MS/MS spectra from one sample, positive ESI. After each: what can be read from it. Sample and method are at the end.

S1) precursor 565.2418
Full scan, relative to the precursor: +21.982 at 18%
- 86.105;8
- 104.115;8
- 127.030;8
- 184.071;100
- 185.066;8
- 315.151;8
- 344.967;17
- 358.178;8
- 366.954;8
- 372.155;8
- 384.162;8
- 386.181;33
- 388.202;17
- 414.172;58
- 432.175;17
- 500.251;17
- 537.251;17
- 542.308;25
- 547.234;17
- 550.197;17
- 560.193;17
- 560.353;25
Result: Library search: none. Formula: undetermined. Precursor loses H2O to 547.234, CO to 537.251. Retention 3.0 min.

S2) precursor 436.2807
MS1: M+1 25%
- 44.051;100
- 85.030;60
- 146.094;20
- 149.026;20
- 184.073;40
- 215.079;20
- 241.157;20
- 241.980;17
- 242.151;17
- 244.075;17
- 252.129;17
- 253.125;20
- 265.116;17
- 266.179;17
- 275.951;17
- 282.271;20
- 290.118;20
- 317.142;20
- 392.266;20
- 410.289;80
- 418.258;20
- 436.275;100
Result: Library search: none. Formula: undetermined. Fragments with one fitting formula: 85.030 C4H5O2+, 44.051 C2H6N+. Retention 3.1 min.

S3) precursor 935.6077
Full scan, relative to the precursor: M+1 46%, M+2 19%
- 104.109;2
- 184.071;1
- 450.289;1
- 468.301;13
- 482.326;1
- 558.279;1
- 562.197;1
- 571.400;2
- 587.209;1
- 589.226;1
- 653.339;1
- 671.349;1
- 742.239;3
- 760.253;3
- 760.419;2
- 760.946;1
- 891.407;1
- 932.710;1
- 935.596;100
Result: Likely the lipid LPC 14:0 (C22H46NO7P, [2M+H]+). Another ion of the same compound would help confirm this. Confidence 0.77. Retention 3.0 min.
Assigned peaks: 104.109 = C5H14NO+

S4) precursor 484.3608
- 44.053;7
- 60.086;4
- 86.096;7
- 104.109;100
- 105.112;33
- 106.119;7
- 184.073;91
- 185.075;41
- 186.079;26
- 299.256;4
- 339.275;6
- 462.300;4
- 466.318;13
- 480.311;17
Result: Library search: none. Formula: undetermined. Fragments with one fitting formula: 104.109 C5H14NO+, 86.096 C5H12N+. Often a marker: 104.109 (choline); isomers are possible. Retention 3.0 min.

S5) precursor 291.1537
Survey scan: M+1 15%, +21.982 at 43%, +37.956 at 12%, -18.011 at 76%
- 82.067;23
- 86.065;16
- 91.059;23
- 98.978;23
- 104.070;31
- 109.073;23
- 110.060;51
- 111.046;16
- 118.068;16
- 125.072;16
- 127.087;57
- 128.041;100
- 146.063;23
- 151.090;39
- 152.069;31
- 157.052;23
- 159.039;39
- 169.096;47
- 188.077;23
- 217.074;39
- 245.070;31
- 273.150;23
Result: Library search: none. Formula: undetermined. Fragments with one fitting formula: 104.070 C4H10NO2+, 82.067 C5H8N+. Retention 3.0 min.

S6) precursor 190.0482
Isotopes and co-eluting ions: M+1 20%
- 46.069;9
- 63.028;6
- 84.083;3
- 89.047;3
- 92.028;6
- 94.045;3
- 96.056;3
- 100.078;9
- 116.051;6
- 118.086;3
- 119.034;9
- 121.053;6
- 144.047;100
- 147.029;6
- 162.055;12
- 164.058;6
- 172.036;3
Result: Ion C10H8NO3+, likely [M+H]+ of C10H7NO3; structure open. Confidence 0.71. Retention 3.0 min.
Chance of each structure for C10H7NO3 [M+H]+: Kynurenic acid, O=C(O)c1cc(=O)c2ccccc2[nH]1, p=0.16; 3-Indoleglyoxylic acid, O=C(O)C(=O)c1c[nH]c2ccccc12, p=0.03; none of these, p=0.81
Assigned peaks: 162.055 = C9H8NO2+ loss of CO; 144.047 = C9H6NO+ loss of CH2O2; 116.051 = C8H6N+ loss of C2H2O3

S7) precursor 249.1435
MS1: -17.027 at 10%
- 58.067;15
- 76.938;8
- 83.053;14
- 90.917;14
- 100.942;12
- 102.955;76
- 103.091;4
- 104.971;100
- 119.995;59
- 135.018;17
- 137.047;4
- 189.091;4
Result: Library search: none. Tentative formulas, best first: C11H25N2S2+ 0.29. Fragments with one fitting formula: 58.067 C3H8N+. Retention 3.0 min.

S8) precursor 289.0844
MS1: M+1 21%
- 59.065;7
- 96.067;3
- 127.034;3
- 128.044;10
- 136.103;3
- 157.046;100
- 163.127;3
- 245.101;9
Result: Tentative composition C11H17N2O5S+. Much of the strong signal is not assigned to this ion. Retention 3.0 min.

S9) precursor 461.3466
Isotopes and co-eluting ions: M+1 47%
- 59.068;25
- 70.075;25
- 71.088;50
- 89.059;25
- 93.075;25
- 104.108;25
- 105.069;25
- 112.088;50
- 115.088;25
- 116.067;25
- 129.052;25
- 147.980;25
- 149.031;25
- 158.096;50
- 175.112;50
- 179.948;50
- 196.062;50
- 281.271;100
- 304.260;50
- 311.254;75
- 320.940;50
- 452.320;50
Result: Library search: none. Formula: undetermined. Fragments with one fitting formula: 115.088 C5H11N2O+, 104.108 C5H14NO+, 71.088 C5H11+. Often a marker: 104.108 (choline); isomers are possible. Retention 3.0 min.

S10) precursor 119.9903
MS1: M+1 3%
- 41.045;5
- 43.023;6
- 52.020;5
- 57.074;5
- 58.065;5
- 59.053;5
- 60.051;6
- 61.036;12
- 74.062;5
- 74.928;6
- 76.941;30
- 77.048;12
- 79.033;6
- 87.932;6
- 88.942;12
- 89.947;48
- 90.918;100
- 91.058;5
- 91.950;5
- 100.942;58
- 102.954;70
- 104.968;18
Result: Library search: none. Formula: undetermined. Retention 3.0 min.

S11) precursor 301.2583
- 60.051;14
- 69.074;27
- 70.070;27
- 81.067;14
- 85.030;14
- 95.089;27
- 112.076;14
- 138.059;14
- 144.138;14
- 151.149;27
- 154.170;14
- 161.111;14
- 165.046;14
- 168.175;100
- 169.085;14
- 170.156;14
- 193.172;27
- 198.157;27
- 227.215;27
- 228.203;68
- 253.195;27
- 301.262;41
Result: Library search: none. Formula: undetermined. Fragments with one fitting formula: 168.175 C11H22N+, 85.030 C4H5O2+. Retention 3.0 min.

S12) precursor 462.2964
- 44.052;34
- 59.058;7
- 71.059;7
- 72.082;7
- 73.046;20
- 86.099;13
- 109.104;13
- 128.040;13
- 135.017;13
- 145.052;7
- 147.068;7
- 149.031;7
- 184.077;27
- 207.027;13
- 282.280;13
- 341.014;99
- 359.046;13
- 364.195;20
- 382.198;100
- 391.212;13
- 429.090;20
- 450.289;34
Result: Composition C23H45NO6P+; not identified further. Another ion of the same compound would help confirm this. Much of the strong signal is not assigned to this ion. Retention 3.0 min.

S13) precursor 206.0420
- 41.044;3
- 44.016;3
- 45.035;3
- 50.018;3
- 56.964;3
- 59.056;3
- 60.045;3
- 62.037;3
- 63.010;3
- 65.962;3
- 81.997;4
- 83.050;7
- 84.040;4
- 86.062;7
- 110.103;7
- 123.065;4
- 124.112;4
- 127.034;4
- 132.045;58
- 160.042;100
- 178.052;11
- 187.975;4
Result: Tentative composition C10H8NO4+. Confidence 0.86. Retention 3.0 min.
Assigned peaks: 178.052 = C9H8NO3+ loss of CO; 160.042 = C9H6NO2+ loss of CH2O2; 132.045 = C8H6NO+ loss of C2H2O3

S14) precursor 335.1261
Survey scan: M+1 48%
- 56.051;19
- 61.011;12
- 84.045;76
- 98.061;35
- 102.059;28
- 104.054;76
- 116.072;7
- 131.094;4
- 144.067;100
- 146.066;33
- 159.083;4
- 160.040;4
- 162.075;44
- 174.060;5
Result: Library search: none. Formula: undetermined. Fragments with one fitting formula: 116.072 C5H10NO2+, 84.045 C4H6NO+, 56.051 C3H6N+. Often a marker: 84.045 (glutamate or glutamine fragment); isomers are possible. Retention 3.0 min.

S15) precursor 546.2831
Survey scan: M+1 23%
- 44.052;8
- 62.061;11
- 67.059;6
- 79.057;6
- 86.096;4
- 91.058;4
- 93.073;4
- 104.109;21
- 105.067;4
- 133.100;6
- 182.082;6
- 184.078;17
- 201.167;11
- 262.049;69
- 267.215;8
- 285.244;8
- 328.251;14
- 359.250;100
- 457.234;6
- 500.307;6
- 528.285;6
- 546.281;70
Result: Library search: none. Formula: undetermined. Fragments with one fitting formula: 104.109 C5H14NO+, 62.061 C2H8NO+. Often a marker: 104.109 (choline); isomers are possible. Retention 3.0 min.

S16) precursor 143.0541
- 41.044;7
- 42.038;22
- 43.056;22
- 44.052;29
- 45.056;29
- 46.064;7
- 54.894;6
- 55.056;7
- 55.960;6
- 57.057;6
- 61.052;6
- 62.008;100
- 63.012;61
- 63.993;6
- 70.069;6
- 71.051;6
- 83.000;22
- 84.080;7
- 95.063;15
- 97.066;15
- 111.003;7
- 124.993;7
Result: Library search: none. Formula: undetermined. Fragments with one fitting formula: 71.051 C4H7O+, 55.056 C4H7+. Retention 3.1 min.

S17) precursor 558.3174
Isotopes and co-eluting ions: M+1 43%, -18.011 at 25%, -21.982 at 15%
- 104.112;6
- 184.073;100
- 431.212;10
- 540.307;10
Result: A weak lead: LPC 20:5;O, C28H48NO8P, [M+H]+. Confidence 0.65. Retention 3.0 min.

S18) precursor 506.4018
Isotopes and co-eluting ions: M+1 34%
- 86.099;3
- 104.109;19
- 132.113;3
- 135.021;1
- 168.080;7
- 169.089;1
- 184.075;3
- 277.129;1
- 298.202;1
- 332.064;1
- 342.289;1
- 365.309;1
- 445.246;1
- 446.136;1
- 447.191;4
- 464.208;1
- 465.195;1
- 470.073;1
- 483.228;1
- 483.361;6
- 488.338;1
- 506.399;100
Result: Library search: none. Formula: undetermined. Fragments with one fitting formula: 132.113 C5H14N3O+, 104.109 C5H14NO+, 86.099 C5H12N+. Often a marker: 104.109 (choline); isomers are possible. Retention 3.0 min.

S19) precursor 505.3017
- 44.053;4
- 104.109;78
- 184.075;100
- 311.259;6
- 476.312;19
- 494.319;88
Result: A weak lead: LPC 16:4, C24H42NO7P, [M+NH4]+. Confidence 0.66. Retention 3.0 min.
Assigned peaks: 311.259 = C19H35O3+; 184.075 = C5H15NO4P+; 104.109 = C5H14NO+

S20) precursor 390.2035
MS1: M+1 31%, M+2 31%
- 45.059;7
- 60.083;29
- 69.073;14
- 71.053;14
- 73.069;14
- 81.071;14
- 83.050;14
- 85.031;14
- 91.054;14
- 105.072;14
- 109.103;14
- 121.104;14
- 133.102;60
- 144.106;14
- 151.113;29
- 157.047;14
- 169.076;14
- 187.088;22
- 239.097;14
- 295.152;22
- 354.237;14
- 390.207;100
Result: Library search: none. Formula: undetermined. Fragments with one fitting formula: 109.103 C8H13+, 81.071 C6H9+. Retention 3.0 min.

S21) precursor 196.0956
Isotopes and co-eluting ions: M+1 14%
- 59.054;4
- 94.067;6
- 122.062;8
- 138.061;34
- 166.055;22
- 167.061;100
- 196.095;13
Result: Tentative composition C10H14NO3+. This spectrum alone may not be enough to confirm it. Much of the strong signal is not assigned to this ion. Retention 3.0 min.

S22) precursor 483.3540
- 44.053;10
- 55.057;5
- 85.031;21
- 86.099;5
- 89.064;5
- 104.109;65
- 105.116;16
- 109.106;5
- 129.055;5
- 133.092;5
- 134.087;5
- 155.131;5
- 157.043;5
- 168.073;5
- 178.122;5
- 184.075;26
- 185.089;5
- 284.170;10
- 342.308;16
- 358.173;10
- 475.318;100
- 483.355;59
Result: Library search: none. Formula: undetermined. Fragments with one fitting formula: 104.109 C5H14NO+, 86.099 C5H12N+. Often a marker: 104.109 (choline); isomers are possible. Retention 3.0 min.

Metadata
Organism: Haliotis discus hannai
Instrument: ABI Sciex 5600 TripleTOF
Treatment: 31 °C acute heat for 3 hours
Acclimation: 30 °C for 62 days
Method: positive ion mode, HILIC
Material: hepatopancreas
Sample metadata: heat exposure: group H exposure to 31°C for 3hours; chromatography: HILIC; Acquity UPLC BEH Amide (100 x 2.1mm, 1.7µm)
Title: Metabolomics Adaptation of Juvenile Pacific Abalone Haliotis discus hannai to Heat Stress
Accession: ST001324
